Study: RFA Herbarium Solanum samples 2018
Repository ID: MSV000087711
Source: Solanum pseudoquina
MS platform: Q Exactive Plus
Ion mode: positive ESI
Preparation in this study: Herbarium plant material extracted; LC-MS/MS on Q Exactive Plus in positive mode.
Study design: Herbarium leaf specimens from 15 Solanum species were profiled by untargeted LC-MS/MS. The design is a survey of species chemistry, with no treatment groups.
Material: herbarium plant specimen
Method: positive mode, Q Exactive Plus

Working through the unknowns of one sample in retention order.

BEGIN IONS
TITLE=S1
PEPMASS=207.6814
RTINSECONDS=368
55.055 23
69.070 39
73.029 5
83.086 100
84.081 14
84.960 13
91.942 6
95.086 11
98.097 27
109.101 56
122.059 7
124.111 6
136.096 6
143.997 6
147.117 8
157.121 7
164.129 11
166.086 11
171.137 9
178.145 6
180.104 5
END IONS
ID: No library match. Formula: undetermined.

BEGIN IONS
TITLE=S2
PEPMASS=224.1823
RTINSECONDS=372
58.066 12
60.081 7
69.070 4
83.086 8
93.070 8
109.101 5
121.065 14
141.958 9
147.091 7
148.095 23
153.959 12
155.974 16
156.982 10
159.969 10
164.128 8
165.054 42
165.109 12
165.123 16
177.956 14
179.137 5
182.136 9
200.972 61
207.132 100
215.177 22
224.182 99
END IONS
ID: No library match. Formula: undetermined. Neutral losses: C3H9N to 165.109.

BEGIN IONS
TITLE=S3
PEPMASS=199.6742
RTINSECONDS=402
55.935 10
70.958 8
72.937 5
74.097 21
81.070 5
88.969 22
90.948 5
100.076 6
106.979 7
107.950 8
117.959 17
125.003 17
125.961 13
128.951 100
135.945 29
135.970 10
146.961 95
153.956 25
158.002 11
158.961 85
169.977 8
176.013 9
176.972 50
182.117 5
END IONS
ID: Likely inorganic or metal-containing ion. Confidence 0.65.

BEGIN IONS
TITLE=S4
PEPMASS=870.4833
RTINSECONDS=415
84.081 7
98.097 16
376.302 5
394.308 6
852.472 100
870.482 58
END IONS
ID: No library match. Formula: undetermined. Neutral losses: H2O to 852.472. By mass alone: 98.097 C6H12N+, 84.081 C5H10N+.

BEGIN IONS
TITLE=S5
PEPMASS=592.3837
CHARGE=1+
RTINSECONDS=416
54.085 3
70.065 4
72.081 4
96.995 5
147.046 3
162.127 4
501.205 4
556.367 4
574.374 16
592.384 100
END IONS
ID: Tentative composition C33H54NO8+. Confidence 0.68.
Structure candidates for C33H53NO8 [M+H]+, most likely first: CC1CCC2(C)N(C1)CC1C3CC4C(CC(=O)C5CC(OC6OC(O)C(O)C(O)C6O)CCC54C)C3CCC1C2(C)O (0.12) | something else (0.88)
Assigned peaks: 70.065: C4H8N+ | 72.081: C4H10N+ | 162.127: C11H16N+ | 574.374: C33H52NO7+ (H2O lost) | 592.384: precursor

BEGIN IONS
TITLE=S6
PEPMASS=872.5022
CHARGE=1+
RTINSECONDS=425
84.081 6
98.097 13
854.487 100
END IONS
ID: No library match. Formula: undetermined. By mass alone: 98.097 C6H12N+, 84.081 C5H10N+.

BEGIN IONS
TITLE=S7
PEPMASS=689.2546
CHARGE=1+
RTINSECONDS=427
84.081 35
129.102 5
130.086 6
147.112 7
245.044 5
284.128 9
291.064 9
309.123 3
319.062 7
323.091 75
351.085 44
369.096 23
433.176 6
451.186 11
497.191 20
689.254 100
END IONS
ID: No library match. Tentative formulas, best first: C33H41N2O14+ (score 0.26, explains 97%). By mass alone: 147.112 C6H15N2O2+, 130.086 C6H12NO2+, 129.102 C6H13N2O+, 84.081 C5H10N+. Possible markers: 84.081 (lysine or pipecolate immonium).

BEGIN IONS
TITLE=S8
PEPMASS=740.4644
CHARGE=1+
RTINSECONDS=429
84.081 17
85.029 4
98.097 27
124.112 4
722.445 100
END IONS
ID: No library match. Formula: undetermined. By mass alone: 98.097 C6H12N+, 84.081 C5H10N+. Possible markers: 84.081 (lysine or pipecolate immonium).

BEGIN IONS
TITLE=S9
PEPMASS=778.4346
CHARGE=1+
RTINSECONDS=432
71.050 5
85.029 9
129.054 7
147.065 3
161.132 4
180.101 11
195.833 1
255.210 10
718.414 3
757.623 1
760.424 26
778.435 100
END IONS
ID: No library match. Formula: undetermined. Neutral losses: H2O to 760.424, C2H4O2 to 718.414. By mass alone: 161.132 C12H17+, 129.054 C6H9O3+.

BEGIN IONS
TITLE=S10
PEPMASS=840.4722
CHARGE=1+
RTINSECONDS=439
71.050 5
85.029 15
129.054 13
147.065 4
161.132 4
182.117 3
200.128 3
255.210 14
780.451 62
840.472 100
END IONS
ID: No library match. Formula: undetermined. Neutral losses: C2H4O2 to 780.451. By mass alone: 161.132 C12H17+, 147.065 C6H11O4+, 129.054 C6H9O3+, 85.029 C4H5O2+.

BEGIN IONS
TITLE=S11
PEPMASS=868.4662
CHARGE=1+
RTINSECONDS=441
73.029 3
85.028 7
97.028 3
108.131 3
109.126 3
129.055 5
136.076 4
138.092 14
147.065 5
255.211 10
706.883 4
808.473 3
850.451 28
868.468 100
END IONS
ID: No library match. Formula: undetermined. By mass alone: 147.065 C6H11O4+, 138.092 C8H12NO+, 136.076 C8H10NO+, 129.055 C6H9O3+, 97.028 C5H5O2+, 85.028 C4H5O2+. Possible markers: 136.076 (tyrosine immonium).

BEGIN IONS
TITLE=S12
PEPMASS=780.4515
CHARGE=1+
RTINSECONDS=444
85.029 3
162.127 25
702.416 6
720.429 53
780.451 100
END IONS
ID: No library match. Formula: undetermined. Neutral losses: C2H4O2 to 720.429. By mass alone: 162.127 C11H16N+.

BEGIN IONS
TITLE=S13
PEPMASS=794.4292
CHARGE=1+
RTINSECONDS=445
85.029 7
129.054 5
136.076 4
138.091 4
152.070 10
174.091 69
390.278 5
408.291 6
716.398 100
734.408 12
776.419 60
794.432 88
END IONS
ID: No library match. Formula: undetermined. Neutral losses: H2O to 776.419, C2H4O2 to 734.408. By mass alone: 152.070 C8H10NO2+, 129.054 C6H9O3+, 85.029 C4H5O2+.

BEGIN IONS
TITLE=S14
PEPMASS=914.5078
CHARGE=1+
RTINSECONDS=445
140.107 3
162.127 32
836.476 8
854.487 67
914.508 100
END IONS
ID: Tentative composition C46H76NO17+. A better scan would help confirm this. Confidence 0.74.
Structure candidates for C46H72O17 [M+NH4]+, most likely first: CC(=O)OCC1OC(OC2C(CO)OC(OC3CCC4(C)C(=CCC5C4CCC4(C)C5CC5OC6(CCC(C)CO6)C(C)C54)C3)C(OC3OC(C)C(O)C(O)C3O)C2O)C(O)C1O (0.07) | CC1CCC2(CC3CC4C5CC=C6CC(OC7OC(C(=O)O)C(O)C(O)C7OC7OC(CO)C(O)C(O)C7OC7OC(C)C(O)C(O)C7O)CCC6(C)C5CCC4(C)C3C2C)OC1 (0.03) | something else (0.90)
Assigned peaks: 140.107: C8H14NO+ | 162.127: C11H16N+ | 854.487: C44H72NO15+ (C2H4O2 lost) | 914.508: precursor

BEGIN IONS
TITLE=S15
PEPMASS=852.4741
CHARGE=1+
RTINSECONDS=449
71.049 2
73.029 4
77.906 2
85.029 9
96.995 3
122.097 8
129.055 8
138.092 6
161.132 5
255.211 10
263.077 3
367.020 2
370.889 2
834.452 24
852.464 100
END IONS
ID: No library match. Formula: undetermined. By mass alone: 161.132 C12H17+, 129.055 C6H9O3+, 122.097 C8H12N+, 71.049 C4H7O+.

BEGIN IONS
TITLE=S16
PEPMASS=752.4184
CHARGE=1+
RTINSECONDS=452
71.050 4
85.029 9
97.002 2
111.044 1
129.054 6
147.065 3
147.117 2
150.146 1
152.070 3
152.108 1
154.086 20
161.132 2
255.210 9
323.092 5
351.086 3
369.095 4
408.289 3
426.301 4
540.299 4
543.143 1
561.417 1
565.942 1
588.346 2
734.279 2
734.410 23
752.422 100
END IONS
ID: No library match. Formula: undetermined. By mass alone: 161.132 C12H17+, 154.086 C8H12NO2+, 152.070 C8H10NO2+, 147.117 C11H15+, 147.065 C6H11O4+, 129.054 C6H9O3+, 111.044 C6H7O2+, 85.029 C4H5O2+.

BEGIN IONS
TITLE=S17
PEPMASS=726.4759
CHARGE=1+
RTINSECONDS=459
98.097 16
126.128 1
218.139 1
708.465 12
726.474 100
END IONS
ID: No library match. Formula: undetermined. Neutral losses: H2O to 708.465. By mass alone: 126.128 C8H16N+, 98.097 C6H12N+.

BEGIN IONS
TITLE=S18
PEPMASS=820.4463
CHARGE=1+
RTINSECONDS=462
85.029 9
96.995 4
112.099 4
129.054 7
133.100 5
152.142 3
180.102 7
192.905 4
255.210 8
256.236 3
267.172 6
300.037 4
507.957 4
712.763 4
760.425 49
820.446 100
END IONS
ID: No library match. Formula: undetermined. Neutral losses: C2H4O2 to 760.425. By mass alone: 129.054 C6H9O3+, 85.029 C4H5O2+.

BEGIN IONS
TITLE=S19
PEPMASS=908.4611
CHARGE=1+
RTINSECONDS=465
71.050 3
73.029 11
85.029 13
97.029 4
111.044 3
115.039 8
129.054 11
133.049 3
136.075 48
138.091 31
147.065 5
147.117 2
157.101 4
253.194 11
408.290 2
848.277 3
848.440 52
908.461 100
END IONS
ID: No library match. Formula: undetermined. Neutral losses: C2H4O2 to 848.440. By mass alone: 157.101 C12H13+, 147.065 C6H11O4+, 138.091 C8H12NO+, 136.075 C8H10NO+, 129.054 C6H9O3+, 115.039 C5H7O3+, 111.044 C6H7O2+, 97.029 C5H5O2+, 85.029 C4H5O2+. Possible markers: 136.075 (tyrosine immonium).
